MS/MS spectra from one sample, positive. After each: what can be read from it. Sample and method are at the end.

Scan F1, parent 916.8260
589.6371: 45; 591.5902: 25; 601.6233: 181 = C42H81O+; 603.6139: 592; 615.6249: 100; 617.6071: 1000; 618.3553: 45; 619.6227: 175; 629.5873: 39; 631.6287: 33; 643.6108: 23; 881.8704: 31; 899.8733: 348
Annotation: The ion is C58H110NO6+. Class: Glycerolipids. A better scan would help confirm this. (p = 0.94). Observed at 4270 s.

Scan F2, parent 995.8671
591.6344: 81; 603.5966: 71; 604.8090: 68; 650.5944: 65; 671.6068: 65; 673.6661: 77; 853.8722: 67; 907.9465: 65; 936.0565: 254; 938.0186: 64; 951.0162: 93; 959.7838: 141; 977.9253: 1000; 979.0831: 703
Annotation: Best ion formula, uncertain: C63H115N2O6+. This ion alone may not settle the call. Observed at 4272 s.

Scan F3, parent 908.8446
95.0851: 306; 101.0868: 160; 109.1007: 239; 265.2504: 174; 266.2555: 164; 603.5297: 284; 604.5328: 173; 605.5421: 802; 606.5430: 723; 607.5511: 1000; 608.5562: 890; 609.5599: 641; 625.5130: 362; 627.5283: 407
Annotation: By mass alone: 109.1007 C8H13+, 95.0851 C7H11+. Formula: undetermined. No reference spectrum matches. Observed at 4291 s.

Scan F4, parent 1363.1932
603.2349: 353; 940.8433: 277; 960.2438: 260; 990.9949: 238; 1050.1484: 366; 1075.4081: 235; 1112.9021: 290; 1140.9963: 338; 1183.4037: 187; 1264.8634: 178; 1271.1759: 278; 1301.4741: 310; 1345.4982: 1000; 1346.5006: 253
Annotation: Best ion formula, uncertain: C94H156NO4+. This ion alone may not settle the call. Observed at 4282 s.

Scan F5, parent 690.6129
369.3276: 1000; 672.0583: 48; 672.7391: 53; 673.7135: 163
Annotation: The ion is C47H80NO2+. A better scan would help confirm this. Much of the strong signal is not assigned to this ion. Observed at 4274 s.

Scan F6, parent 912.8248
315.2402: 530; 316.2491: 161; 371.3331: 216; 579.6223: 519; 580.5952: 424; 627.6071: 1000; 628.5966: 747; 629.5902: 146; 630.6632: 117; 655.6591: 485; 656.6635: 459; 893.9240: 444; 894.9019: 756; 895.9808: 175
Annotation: Best ion formula, uncertain: C59H108NO5+. What was isolated is the M+2 isotope of that ion. Observed at 4271 s.

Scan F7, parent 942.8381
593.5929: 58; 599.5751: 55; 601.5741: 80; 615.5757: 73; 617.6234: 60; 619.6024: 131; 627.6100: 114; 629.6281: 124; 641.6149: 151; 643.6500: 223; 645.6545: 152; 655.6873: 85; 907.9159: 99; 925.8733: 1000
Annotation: Best ion formula, uncertain: C60H112NO6+. A better scan would help confirm this. Much of the strong signal is not assigned to this ion. Observed at 4283 s.

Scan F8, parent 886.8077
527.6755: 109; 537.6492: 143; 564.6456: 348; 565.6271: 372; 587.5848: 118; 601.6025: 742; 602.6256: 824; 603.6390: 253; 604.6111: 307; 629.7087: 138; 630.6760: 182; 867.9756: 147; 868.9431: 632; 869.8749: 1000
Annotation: Best ion formula, uncertain: C57H106NO5+. What was isolated is the M+2 isotope of that ion. Observed at 4270 s.

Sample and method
Organism or sample type: Mus musculus
Instrument: LTQ Orbitrap Velos Pro
Sample metadata: time: 4 days; method: lipidomics LC-MS/MS positive mode, LTQ Orbitrap Velos Pro; material: lung
Project: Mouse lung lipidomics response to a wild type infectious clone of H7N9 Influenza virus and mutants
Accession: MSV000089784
